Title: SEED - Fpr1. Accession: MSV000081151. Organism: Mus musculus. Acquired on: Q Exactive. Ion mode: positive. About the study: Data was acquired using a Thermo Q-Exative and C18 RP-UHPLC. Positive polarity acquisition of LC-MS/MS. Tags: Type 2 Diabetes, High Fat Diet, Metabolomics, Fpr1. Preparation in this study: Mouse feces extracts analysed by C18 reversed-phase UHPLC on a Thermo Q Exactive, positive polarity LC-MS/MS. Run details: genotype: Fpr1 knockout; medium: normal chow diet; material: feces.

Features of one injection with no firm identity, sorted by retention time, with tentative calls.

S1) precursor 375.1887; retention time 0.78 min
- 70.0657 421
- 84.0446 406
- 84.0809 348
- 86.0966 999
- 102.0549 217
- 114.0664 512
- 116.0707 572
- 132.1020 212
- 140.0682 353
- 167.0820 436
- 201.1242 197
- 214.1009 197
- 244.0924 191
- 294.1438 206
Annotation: C15H27N4O7+; most likely C15H26N4O7 as [M+H]+. No structure assigned.

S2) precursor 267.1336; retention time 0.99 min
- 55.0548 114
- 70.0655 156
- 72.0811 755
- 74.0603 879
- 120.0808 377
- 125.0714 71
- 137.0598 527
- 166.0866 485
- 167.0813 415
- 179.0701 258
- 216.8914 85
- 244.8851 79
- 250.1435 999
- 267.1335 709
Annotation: The ion is C13H19N2O4+. Class: Carboxylic acids and derivatives.

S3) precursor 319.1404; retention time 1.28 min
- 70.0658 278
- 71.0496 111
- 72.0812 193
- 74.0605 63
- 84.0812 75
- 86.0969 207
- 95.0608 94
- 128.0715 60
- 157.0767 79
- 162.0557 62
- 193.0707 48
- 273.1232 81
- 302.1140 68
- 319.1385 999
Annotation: Mass differences fit NH3 to 302.1140. [M+H]+ of C15H18N4O4; a weak lead is NCC(=O)NC(Cc1c[nH]c2ccccc12)C(=O)NCC(=O)O or something close to it. This scan alone may not settle the call.
Possible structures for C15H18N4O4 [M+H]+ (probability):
  51% NCC(=O)NC(Cc1c[nH]c2ccccc12)C(=O)NCC(=O)O
  49% other

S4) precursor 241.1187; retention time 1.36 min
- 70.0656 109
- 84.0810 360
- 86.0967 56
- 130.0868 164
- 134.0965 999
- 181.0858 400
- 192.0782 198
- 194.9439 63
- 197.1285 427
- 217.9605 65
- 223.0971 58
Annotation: Mass differences fit CO2 to 197.1285. C11H17N2O4+; most likely C11H16N2O4 as [M+H]+. No structure assigned.
Possible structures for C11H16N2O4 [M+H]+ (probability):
  12% NC(CCCCn1cccc1C(=O)O)C(=O)O (in silico)
  88% other

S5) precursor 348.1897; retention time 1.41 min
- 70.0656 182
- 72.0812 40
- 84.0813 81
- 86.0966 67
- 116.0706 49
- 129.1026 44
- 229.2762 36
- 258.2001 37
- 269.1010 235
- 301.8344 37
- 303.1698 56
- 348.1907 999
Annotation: Mass differences fit CH3NO to 303.1698. Best ion formula, uncertain: C18H26N3O4+. This scan alone may not settle the call.

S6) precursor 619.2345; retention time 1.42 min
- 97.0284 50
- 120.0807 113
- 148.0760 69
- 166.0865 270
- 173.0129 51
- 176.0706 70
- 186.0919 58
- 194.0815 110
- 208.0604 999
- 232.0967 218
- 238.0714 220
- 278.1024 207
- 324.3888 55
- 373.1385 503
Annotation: Fragments with one fitting formula: 120.0807 C8H10N+, 97.0284 C5H5O2+. Candidate ion formulas, none certain: C26H39N2O15+ (score 0.40, explains 90%).

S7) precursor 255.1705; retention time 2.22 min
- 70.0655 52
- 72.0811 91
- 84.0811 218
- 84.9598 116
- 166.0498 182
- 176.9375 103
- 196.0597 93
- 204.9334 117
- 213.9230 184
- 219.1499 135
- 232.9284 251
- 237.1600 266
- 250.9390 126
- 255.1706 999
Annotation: Mass differences fit H2O to 237.1600, 2 H2O to 219.1499. Best ion formula, uncertain: C13H23N2O3+.

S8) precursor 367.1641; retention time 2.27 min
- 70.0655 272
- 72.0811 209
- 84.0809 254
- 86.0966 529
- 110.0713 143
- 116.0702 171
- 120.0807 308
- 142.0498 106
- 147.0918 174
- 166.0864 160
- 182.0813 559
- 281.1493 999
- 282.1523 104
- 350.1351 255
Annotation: Fragments with one fitting formula: 120.0807 C8H10N+, 86.0966 C5H12N+, 70.0655 C4H8N+. Often a marker: 120.0807 (phenylalanine immonium), 86.0966 (leucine or isoleucine immonium), 70.0655 (proline immonium); isomers are possible. Candidate ion formulas, none certain: C21H23N2O4+ (score 0.79, explains 83%). Top candidate: [M+H]+ of C21H22N2O4.
